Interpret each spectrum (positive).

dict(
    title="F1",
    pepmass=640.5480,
    ions=[(338.276,9),(339.283,10),(341.271,11,"C20H37O4+"),(341.301,9),(342.310,10),(343.312,8),(367.284,12,"C22H39O4+"),(369.301,7,"C22H41O4+"),(381.301,21,"C23H41O4+"),(409.333,7,"C25H45O4+"),(535.472,22,"C34H63O4+"),(563.503,10,"C36H67O4+ (loss of C2H7NO2)"),(605.540,100,"C38H71NO4+•"),(640.553,71,"precursor")]
)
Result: Ion formula probably C38H74NO6+. Retention time: 8.2 min.

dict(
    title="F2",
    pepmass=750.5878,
    ions=[(184.074,2),(263.240,2),(337.275,2,"C21H37O3+"),(361.277,2),(453.322,19,"C26H45O6+"),(453.355,3),(477.322,22,"C28H45O6+"),(491.380,2),(575.504,32,"C37H67O4+"),(607.571,2),(608.573,3),(609.570,12),(733.597,4),(750.591,100,"precursor")]
)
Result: Ion formula probably C44H80NO8+. Retention time: 7.8 min.

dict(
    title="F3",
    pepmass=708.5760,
    ions=[(263.234,2),(313.271,2),(391.278,1),(409.301,2),(411.311,28,"C24H43O5+"),(435.310,40,"C26H43O5+"),(437.332,5),(549.485,2),(549.523,1),(567.570,3),(575.503,83,"C37H67O4+"),(673.543,3),(691.555,2),(708.579,100,"precursor")]
)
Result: Likely formula C42H74O7 ([M+NH4]+, ion C42H78NO7+). Class: Glycerolipids. Retention time: 7.6 min.

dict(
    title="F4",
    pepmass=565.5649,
    ions=[(83.086,2,"C6H11+"),(135.121,2),(264.273,3),(281.292,6),(282.281,38,"C18H36NO+"),(299.303,7),(309.329,11,"C20H41N2+"),(310.312,41,"C20H40NO+"),(327.318,2),(327.336,18),(339.291,7),(563.705,2),(563.730,3),(565.568,100,"precursor")]
)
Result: Ion formula probably C36H73N2O2+. The call may need more than this one scan. Retention time: 7.7 min.
Structure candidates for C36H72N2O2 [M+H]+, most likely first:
  N-[2-(hexadecanoylamino)ethyl]octadecanamide, CCCCCCCCCCCCCCCCCC(=O)NCCNC(=O)CCCCCCCCCCCCCCC (0.11)
  CCCCCCCCCCCCCCCC(=O)NCCN(CC)C(=O)CCCCCCCCCCCCCCC (in silico) (0.05)
  something else (0.84)

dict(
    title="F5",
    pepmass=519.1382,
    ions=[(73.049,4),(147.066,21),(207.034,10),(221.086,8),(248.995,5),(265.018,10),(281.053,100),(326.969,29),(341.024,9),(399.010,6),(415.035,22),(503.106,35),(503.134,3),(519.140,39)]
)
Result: Likely siloxane background ion. Retention time: 8.0 min.

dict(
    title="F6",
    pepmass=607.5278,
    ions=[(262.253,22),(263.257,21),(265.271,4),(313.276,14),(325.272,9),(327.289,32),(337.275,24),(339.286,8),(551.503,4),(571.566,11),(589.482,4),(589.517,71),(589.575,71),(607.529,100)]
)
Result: Ion formula probably C38H71O5+. A better scan would help confirm this. Retention time: 7.8 min.

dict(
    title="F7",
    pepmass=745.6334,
    ions=[(243.210,17,"C18H27+"),(261.222,69,"C18H29O+"),(313.275,16,"C19H37O3+"),(339.287,18),(463.344,27,"C28H47O5+"),(467.410,100,"C29H55O4+"),(489.359,46,"C30H49O5+"),(489.395,71,"C31H53O4+"),(517.426,28,"C33H57O4+"),(545.457,38,"C35H61O4+"),(552.502,17),(573.486,84,"C37H65O4+"),(604.537,73),(727.630,35,"C47H83O5+ (loss of H2O)")]
)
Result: Likely formula C47H84O6 ([M+H]+, ion C47H85O6+). Class: Glycerolipids. Retention time: 8.0 min.

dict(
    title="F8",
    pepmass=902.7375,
    ions=[(277.216,2,"C18H29O2+"),(463.342,2,"C28H47O5+"),(489.361,3,"C30H49O5+"),(573.486,9,"C37H65O4+"),(575.505,2,"C37H67O4+"),(587.465,10,"C37H63O5+"),(613.482,14,"C39H65O5+"),(743.581,13,"C46H79O7+"),(849.694,6,"C55H93O6+ (loss of 2 H2O + NH3)"),(867.707,20,"C55H95O7+ (loss of H2O + NH3)"),(868.705,2,"C54H94NO7+ (loss of CH6O)"),(884.723,8),(885.710,3),(902.741,100,"precursor")]
)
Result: Ion formula probably C55H100NO8+. Retention time: 8.1 min.

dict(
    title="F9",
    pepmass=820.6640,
    ions=[(277.217,5,"C18H29O2+"),(293.210,5,"C18H29O3+"),(491.411,32,"C31H55O4+"),(493.426,8,"C31H57O4+"),(505.389,13,"C31H53O5+"),(521.383,9,"C31H53O6+"),(597.488,8),(613.482,23),(631.494,11,"C39H67O6+"),(767.619,8,"C49H83O6+ (loss of 2 H2O + NH3)"),(769.633,29),(785.630,24,"C49H85O7+ (loss of H2O + NH3)"),(802.656,7,"C49H88NO7+ (loss of H2O)"),(820.667,100,"precursor")]
)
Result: Ion formula probably C49H90NO8+. Retention time: 7.8 min.

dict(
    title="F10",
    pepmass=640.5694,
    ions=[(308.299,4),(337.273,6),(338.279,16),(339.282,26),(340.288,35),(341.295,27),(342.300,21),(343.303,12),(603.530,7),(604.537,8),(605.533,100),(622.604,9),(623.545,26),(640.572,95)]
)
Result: Neutral losses: NH3 to 623.545, H2O + NH3 to 605.533. Formula: undetermined. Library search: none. Retention time: 7.6 min.

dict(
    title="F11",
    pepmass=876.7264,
    ions=[(184.075,2),(277.217,3,"C18H29O2+"),(489.360,3,"C30H49O5+"),(491.374,3,"C30H51O5+"),(531.408,3,"C33H55O5+"),(547.471,22,"C35H63O4+"),(561.452,12,"C35H61O5+"),(587.472,4,"C37H63O5+"),(613.484,19),(717.567,10,"C44H77O7+"),(741.608,3),(823.682,8,"C53H91O6+ (loss of 2 H2O + NH3)"),(841.690,25,"C53H93O7+ (loss of H2O + NH3)"),(876.726,100,"precursor")]
)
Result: Ion formula probably C53H98NO8+. Retention time: 8.1 min.

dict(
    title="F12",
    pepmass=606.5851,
    ions=[(250.269,4),(252.274,4),(262.252,43),(264.271,31,"C18H34N+"),(265.275,41),(266.275,23),(280.268,9),(283.285,8),(313.271,8),(518.430,4),(558.562,4,"C38H72NO+ (loss of CH4O2)"),(570.558,16),(588.474,5),(588.575,100,"C39H74NO2+ (loss of H2O)")]
)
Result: Ion formula probably C39H76NO3+. A better scan would help confirm this. Retention time: 7.9 min.

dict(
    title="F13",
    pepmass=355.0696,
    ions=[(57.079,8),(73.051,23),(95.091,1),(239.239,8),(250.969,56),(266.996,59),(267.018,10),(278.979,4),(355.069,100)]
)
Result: Likely siloxane background ion. Retention time: 8.0 min.

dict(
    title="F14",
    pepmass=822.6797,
    ions=[(293.214,16,"C18H29O3+"),(493.426,39,"C31H57O4+"),(495.442,18,"C31H59O4+"),(505.388,14,"C31H53O5+"),(549.416,28,"C33H57O6+"),(577.446,14,"C35H61O6+"),(599.501,7),(605.478,25,"C37H65O6+"),(615.498,20),(769.639,7,"C49H85O6+ (loss of 2 H2O + NH3)"),(771.651,18),(787.644,20,"C49H87O7+ (loss of H2O + NH3)"),(804.672,8,"C49H90NO7+ (loss of H2O)"),(822.685,100,"precursor")]
)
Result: Ion formula probably C49H92NO8+. Retention time: 8.1 min.

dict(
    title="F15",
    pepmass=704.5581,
    ions=[(265.254,2),(294.317,3,"C20H40N+"),(307.300,3,"C21H39O+"),(313.275,56,"C19H37O3+"),(337.275,17,"C21H37O3+"),(339.290,21,"C21H39O3+"),(341.306,11,"C21H41O3+"),(364.262,3,"C18H39NO4P+"),(392.295,24,"C20H43NO4P+"),(436.284,3,"C21H43NO6P+"),(563.538,10,"C37H71O3+"),(601.517,13,"C39H69O4+"),(686.555,3),(704.558,100,"precursor")]
)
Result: Likely formula C39H78NO7P ([M+H]+, ion C39H79NO7P+). Class: Glycerophospholipids. Retention time: 7.6 min.

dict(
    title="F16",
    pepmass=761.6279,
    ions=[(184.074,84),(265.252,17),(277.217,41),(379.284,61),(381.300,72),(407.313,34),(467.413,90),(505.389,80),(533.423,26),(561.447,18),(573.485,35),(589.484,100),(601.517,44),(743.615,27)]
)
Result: Formula: undetermined. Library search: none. Retention time: 8.1 min.

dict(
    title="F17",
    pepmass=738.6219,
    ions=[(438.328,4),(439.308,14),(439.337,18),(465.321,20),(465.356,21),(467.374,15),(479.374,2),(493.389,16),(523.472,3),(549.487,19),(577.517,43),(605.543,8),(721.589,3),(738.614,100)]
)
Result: Formula: undetermined. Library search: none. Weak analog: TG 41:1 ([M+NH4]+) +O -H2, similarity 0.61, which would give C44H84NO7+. Retention time: 8.0 min.

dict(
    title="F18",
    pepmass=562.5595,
    ions=[(85.105,1),(97.102,1),(177.114,2),(238.259,3),(250.255,22,"C17H32N+"),(252.264,1),(252.280,4),(264.268,46,"C18H34N+"),(268.256,3),(282.279,6,"C18H36NO+"),(298.313,3,"C19H40NO+"),(532.546,5,"C36H70NO+ (loss of CH2O)"),(544.542,6),(562.555,100,"precursor")]
)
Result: A weak lead: Cer 37:1;O2, C37H73NO3, [M+H-H2O]+. Retention time: 7.7 min.

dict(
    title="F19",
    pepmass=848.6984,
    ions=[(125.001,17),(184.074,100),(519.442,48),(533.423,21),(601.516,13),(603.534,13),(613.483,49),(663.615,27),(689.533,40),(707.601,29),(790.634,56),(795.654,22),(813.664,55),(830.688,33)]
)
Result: Neutral losses: H2O to 830.688, H2O + NH3 to 813.664. Formula: undetermined. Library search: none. Retention time: 7.7 min.

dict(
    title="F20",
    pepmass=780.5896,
    ions=[(294.316,4),(307.301,3),(358.313,1),(361.275,1),(389.306,100,"C25H41O3+"),(392.294,42),(466.329,2),(512.315,6,"C27H47NO6P+"),(639.570,24,"C43H75O3+"),(762.583,4),(778.118,1),(780.591,98,"precursor")]
)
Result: A weak lead: PE O-40:5, C45H82NO7P, [M+H]+. Retention time: 7.7 min.

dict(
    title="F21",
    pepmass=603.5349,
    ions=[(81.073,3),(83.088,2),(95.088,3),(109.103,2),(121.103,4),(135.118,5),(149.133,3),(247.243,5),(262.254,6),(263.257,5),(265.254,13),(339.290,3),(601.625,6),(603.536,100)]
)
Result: Likely formula C39H72O5 ([M+H-H2O]+, ion C39H71O4+). Retention time: 8.0 min.

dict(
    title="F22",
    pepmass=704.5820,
    ions=[(245.227,3),(261.222,2),(263.238,8,"C18H31O+"),(319.263,2),(337.274,2),(405.300,2),(406.033,2),(407.316,100,"C25H43O4+"),(409.331,3),(599.504,74,"C39H67O4+"),(669.545,3),(687.556,27,"C43H75O6+ (loss of NH3)"),(702.346,2),(704.582,37,"precursor")]
)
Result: Likely formula C43H74O6 ([M+NH4]+, ion C43H78NO6+). Class: Glycerolipids. Retention time: 8.2 min.

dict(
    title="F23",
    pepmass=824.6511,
    ions=[(184.074,17,"C5H15NO4P+"),(465.322,1),(467.338,1),(491.340,1),(495.438,1),(575.501,1),(577.518,1),(589.476,1),(665.534,1),(683.597,41,"C45H79O4+"),(789.659,1),(816.645,1),(822.042,1),(824.650,100,"precursor")]
)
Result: Likely formula C48H90NO7P ([M+H]+, ion C48H91NO7P+). Retention time: 7.8 min.

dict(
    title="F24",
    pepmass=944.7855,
    ions=[(277.218,7,"C18H29O2+"),(489.359,28),(491.372,9),(529.390,15,"C31H54NaO5+"),(599.505,57,"C37H68NaO4+"),(613.484,85,"C37H66NaO5+"),(629.478,25,"C37H66NaO6+"),(647.489,9,"C37H68NaO7+"),(769.599,100),(779.621,7),(875.712,18),(893.725,52),(909.717,18),(927.729,10)]
)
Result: Ion formula probably C56H107NNaO8+. This ion alone may not settle the call. Retention time: 8.2 min.

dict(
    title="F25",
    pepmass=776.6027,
    ions=[(184.073,1),(263.237,1),(337.273,1),(339.294,1),(477.322,31,"C28H45O6+"),(479.337,28,"C28H47O6+"),(587.467,1),(601.518,41,"C39H69O4+"),(633.579,1),(634.582,2,"C40H76NO4+"),(635.590,14),(741.576,1),(759.577,5,"C46H79O8+ (loss of NH3)"),(776.605,100,"precursor")]
)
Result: Ion formula probably C46H82NO8+. Retention time: 7.8 min.

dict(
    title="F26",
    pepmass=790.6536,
    ions=[(155.107,1),(184.074,4),(263.236,1),(490.364,1),(491.372,41,"C30H51O5+"),(493.388,41,"C30H53O5+"),(517.388,16,"C32H53O5+"),(519.402,1),(575.503,8,"C37H67O4+"),(601.519,30,"C39H69O4+"),(605.549,7,"C39H73O4+"),(755.614,2),(773.627,8,"C48H85O7+ (loss of NH3)"),(790.654,100,"precursor")]
)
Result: Ion formula probably C48H88NO7+. Retention time: 8.2 min.

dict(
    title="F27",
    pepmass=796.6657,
    ions=[(264.269,9,"C18H34N+"),(277.216,11,"C18H29O2+"),(467.410,49,"C29H55O4+"),(489.394,10),(505.388,25),(533.418,10),(561.450,11),(573.489,10),(589.481,29),(616.601,14,"C41H78NO2+"),(745.632,17),(761.626,17,"C47H85O7+ (loss of H2O + NH3)"),(778.654,8,"C47H88NO7+ (loss of H2O)"),(796.663,100,"precursor")]
)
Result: Likely formula C47H89NO8 ([M+H]+, ion C47H90NO8+). A better scan would help confirm this. Retention time: 8.0 min.

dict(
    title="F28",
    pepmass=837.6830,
    ions=[(654.615,17),(778.608,30,"C44H86NNaO6P+ (loss of C3H9N)"),(835.039,1),(837.682,100,"precursor")]
)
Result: Likely formula C47H95N2O6P ([M+Na]+, ion C47H95N2NaO6P+). Retention time: 8.2 min.

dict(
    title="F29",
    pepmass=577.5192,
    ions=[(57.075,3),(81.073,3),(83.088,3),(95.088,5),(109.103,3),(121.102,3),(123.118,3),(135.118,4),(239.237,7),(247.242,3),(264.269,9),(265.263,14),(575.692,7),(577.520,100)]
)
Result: The ion is C37H69O4+. Retention time: 7.9 min.

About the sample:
Sample origin: Rattus norvegicus
Sample metadata: material: mammary gland fat pad; method: QTOF positive mode
Project: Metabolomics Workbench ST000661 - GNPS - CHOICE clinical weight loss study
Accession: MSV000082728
